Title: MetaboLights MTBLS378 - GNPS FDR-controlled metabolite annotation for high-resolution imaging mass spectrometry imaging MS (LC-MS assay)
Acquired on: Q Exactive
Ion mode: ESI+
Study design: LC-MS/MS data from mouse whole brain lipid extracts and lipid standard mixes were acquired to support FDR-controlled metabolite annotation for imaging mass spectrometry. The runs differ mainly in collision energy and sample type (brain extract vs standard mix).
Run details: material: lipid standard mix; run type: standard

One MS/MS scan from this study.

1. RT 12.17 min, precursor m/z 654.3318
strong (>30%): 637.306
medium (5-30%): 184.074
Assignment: Ion formula probably C37H44N5O6+.
